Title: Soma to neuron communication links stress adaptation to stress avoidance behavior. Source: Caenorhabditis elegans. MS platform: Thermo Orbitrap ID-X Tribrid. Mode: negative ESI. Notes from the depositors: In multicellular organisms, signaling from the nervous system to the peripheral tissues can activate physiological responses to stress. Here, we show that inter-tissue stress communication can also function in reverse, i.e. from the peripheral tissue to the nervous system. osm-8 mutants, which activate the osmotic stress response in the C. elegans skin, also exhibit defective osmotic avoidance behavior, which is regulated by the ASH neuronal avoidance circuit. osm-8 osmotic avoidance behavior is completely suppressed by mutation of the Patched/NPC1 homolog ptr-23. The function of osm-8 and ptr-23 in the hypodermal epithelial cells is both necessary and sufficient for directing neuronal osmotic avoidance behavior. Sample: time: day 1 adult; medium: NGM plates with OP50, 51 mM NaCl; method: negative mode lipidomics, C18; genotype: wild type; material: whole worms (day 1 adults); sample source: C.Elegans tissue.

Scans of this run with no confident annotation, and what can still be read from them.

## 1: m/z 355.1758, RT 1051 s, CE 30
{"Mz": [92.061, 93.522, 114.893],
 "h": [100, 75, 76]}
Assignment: Ion formula probably C18H27O7-. A better scan would help confirm this. Much of the strong signal is not assigned to this ion. The spectrum may be mixed.

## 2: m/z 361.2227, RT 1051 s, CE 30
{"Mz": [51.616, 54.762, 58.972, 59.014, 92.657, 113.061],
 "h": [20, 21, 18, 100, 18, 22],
 "ion": ["", "", "", "C2H3O2-", "", "C6H9O2-"]}
Assignment: Ion formula C18H33O7-; adduct and structure open. The spectrum may be mixed.

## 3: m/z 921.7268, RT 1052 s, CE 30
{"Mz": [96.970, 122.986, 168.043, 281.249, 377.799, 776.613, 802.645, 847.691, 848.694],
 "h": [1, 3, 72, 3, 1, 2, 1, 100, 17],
 "ion": ["", "", "C4H11NO4P-", "", "", "", "", "C47H96N2O8P-", ""]}
Assignment: Tentatively the lipid SM 43:0;O4 (C48H99N2O8P, [M+CH3COO]-).
